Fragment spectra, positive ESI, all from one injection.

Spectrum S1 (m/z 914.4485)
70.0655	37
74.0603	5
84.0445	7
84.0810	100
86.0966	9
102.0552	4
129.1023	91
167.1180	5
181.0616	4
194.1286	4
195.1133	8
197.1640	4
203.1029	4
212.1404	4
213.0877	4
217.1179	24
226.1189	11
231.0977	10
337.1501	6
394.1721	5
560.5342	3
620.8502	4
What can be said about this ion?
Fragments with one fitting formula: 129.1023 C6H13N2O+, 86.0966 C5H12N+, 84.0810 C5H10N+, 84.0445 C4H6NO+, 70.0655 C4H8N+. Eluted at 4.5 min.

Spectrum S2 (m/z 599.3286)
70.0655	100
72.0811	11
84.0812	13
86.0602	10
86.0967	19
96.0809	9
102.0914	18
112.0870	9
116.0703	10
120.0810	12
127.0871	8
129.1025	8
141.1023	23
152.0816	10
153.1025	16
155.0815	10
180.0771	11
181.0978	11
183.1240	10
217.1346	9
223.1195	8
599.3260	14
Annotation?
Fragments with one fitting formula: 153.1025 C8H13N2O+, 152.0816 C7H10N3O+, 141.1023 C7H13N2O+, 129.1025 C6H13N2O+, 127.0871 C6H11N2O+, 120.0810 C8H10N+, 116.0703 C5H10NO2+, 112.0870 C5H10N3+, 102.0914 C5H12NO+, 96.0809 C6H10N+, 86.0967 C5H12N+, 86.0602 C4H8NO+, 84.0812 C5H10N+, 72.0811 C4H10N+, 70.0655 C4H8N+. Eluted at 4.5 min.

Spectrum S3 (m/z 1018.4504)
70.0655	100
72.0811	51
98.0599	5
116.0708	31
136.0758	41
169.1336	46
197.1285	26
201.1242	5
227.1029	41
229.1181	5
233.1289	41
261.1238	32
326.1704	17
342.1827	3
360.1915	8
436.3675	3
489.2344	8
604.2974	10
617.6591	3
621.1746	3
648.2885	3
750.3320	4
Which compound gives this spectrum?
Fragments with one fitting formula: 169.1336 C9H17N2O+, 136.0758 C8H10NO+, 116.0708 C5H10NO2+, 72.0811 C4H10N+, 70.0655 C4H8N+. Eluted at 4.5 min.

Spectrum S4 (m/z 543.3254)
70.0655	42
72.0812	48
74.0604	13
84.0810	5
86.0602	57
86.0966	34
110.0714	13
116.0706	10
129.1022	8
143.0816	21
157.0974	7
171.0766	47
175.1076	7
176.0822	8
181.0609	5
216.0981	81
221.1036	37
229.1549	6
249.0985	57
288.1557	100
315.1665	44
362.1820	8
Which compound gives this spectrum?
Fragments with one fitting formula: 171.0766 C7H11N2O3+, 157.0974 C7H13N2O2+, 143.0816 C6H11N2O2+, 129.1022 C6H13N2O+, 116.0706 C5H10NO2+, 110.0714 C5H8N3+, 86.0966 C5H12N+, 86.0602 C4H8NO+, 84.0810 C5H10N+, 74.0604 C3H8NO+, 72.0812 C4H10N+, 70.0655 C4H8N+. Eluted at 4.6 min.

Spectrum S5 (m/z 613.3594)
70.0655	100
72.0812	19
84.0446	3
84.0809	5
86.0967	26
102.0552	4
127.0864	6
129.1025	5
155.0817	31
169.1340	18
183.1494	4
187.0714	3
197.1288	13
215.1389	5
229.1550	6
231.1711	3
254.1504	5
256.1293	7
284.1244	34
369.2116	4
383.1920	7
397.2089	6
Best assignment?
Fragments with one fitting formula: 169.1340 C9H17N2O+, 155.0817 C7H11N2O2+, 129.1025 C6H13N2O+, 86.0967 C5H12N+, 72.0812 C4H10N+, 70.0655 C4H8N+. Eluted at 4.9 min.

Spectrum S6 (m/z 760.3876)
70.0655	87	C4H8N+
72.0810	4	C4H10N+
74.0604	4
84.0447	3
86.0602	3
86.0966	5	C5H12N+
115.0867	2
120.0808	12	C8H10N+
127.0865	2
141.1024	7	C7H13N2O+
148.0602	2
169.0973	8	C8H13N2O2+
173.1285	21	C8H17N2O2+
199.1080	2
201.1237	13	C9H17N2O3+
217.1340	24	C13H17N2O+
245.1130	100	C10H17N2O5+
272.1602	4
296.1608	2
489.2363	3
What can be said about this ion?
Tentative composition C36H54N7O11+. Eluted at 5.3 min.

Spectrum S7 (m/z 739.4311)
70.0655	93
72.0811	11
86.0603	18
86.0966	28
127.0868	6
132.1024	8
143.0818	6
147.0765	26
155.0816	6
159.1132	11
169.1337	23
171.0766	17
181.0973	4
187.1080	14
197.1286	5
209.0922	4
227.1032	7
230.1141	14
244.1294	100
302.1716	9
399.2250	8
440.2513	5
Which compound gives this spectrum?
Fragments with one fitting formula: 171.0766 C7H11N2O3+, 169.1337 C9H17N2O+, 159.1132 C7H15N2O2+, 155.0816 C7H11N2O2+, 147.0765 C5H11N2O3+, 143.0818 C6H11N2O2+, 132.1024 C6H14NO2+, 127.0868 C6H11N2O+, 86.0966 C5H12N+, 86.0603 C4H8NO+, 72.0811 C4H10N+, 70.0655 C4H8N+. Eluted at 5.4 min.

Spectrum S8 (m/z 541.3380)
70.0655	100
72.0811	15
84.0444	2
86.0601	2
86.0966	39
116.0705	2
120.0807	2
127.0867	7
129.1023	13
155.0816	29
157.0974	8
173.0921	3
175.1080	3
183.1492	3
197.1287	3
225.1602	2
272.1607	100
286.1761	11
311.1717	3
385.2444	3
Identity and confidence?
Fragments with one fitting formula: 157.0974 C7H13N2O2+, 155.0816 C7H11N2O2+, 129.1023 C6H13N2O+, 127.0867 C6H11N2O+, 86.0966 C5H12N+, 72.0811 C4H10N+, 70.0655 C4H8N+. Eluted at 5.6 min.

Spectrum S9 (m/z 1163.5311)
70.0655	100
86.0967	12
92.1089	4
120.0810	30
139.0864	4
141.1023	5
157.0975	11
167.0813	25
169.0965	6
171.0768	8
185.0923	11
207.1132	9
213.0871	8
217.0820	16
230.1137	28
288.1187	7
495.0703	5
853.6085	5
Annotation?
Fragments with one fitting formula: 171.0768 C7H11N2O3+, 157.0975 C7H13N2O2+, 120.0810 C8H10N+, 86.0967 C5H12N+, 70.0655 C4H8N+. Eluted at 5.6 min.

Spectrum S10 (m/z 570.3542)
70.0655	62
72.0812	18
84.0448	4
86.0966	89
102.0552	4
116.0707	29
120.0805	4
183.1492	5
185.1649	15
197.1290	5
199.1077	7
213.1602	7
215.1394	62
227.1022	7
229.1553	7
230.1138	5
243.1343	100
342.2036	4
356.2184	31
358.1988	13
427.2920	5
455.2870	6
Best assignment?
Candidate ion formulas, none certain: C32H48N3O6+ (score 0.27, explains 97%). Fragments with one fitting formula: 116.0707 C5H10NO2+, 86.0966 C5H12N+, 72.0812 C4H10N+, 70.0655 C4H8N+. Eluted at 5.7 min.

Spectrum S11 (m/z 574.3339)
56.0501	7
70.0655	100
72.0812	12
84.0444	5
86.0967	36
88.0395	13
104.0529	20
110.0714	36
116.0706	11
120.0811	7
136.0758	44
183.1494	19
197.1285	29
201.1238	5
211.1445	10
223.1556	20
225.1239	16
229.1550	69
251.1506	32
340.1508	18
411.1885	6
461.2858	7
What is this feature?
Fragments with one fitting formula: 136.0758 C8H10NO+, 120.0811 C8H10N+, 116.0706 C5H10NO2+, 110.0714 C5H8N3+, 88.0395 C3H6NO2+, 86.0967 C5H12N+, 84.0444 C4H6NO+, 72.0812 C4H10N+, 70.0655 C4H8N+, 56.0501 C3H6N+. Eluted at 6.0 min.

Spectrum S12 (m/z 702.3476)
70.0655	100	C4H8N+
72.0811	24	C4H10N+
86.0966	13	C5H12N+
116.0709	5	C5H10NO2+
120.0810	6	C8H10N+
129.1030	4
130.0652	4	C9H8N+
132.0810	4	C9H10N+
143.0452	7	C5H7N2O3+
159.0921	3
169.1339	78	C9H17N2O+
171.0767	4	C7H11N2O3+
183.1500	5	C10H19N2O+
187.0863	4	C11H11N2O+
197.1285	58	C10H17N2O2+
205.1189	5
256.1094	7
274.1187	17	C14H16N3O3+
284.1042	7	C15H14N3O3+
302.1169	21	C20H16NO2+
302.1713	75	C13H24N3O5+
401.2385	3
Best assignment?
Tentative composition C33H48N7O10+. Eluted at 6.1 min.

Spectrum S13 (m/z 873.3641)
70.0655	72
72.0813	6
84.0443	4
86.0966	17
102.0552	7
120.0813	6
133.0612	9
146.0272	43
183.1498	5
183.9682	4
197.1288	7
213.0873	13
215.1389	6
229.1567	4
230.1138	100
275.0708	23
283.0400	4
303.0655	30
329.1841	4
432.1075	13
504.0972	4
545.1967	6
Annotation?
Fragments with one fitting formula: 120.0813 C8H10N+, 102.0552 C4H8NO2+, 86.0966 C5H12N+, 72.0813 C4H10N+, 70.0655 C4H8N+. Eluted at 6.2 min.

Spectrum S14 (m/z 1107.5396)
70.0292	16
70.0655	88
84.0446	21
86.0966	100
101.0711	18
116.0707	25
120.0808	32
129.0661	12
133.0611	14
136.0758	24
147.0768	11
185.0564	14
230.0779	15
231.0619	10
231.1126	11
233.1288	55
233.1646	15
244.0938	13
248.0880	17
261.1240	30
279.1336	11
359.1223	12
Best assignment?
Fragments with one fitting formula: 147.0768 C5H11N2O3+, 136.0758 C8H10NO+, 129.0661 C5H9N2O2+, 120.0808 C8H10N+, 116.0707 C5H10NO2+, 101.0711 C4H9N2O+, 86.0966 C5H12N+, 84.0446 C4H6NO+, 70.0655 C4H8N+, 70.0292 C3H4NO+. Eluted at 6.7 min.

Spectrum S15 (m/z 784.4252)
70.0655	100	C4H8N+
72.0813	6	C4H10N+
86.0969	8	C5H12N+
98.0964	16	C6H12N+
120.0814	8	C8H10N+
167.1185	4	C9H15N2O+
169.1340	36	C9H17N2O+
197.1288	68	C10H17N2O2+
199.1078	26	C9H15N2O3+
213.1246	8	C10H17N2O3+
217.1337	29	C13H17N2O+
227.1030	42	C10H15N2O4+
227.1245	3
229.1193	12
229.1547	5	C11H21N2O3+
245.1318	14	C19H17+
247.1317	3
294.1822	7	C15H24N3O3+
344.1823	46
344.2203	4
541.3550	3
721.2372	4
What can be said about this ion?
Tentative composition C39H58N7O10+. Eluted at 6.7 min.

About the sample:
MS platform: Q Exactive
Sample metadata: time: 72 h; run type: medium control; method: C18 reverse phase, positive mode, Q Exactive; medium: PSB; treatment: no food extract (control); extract: C18 SPE, methanol-water (1:1)
Study: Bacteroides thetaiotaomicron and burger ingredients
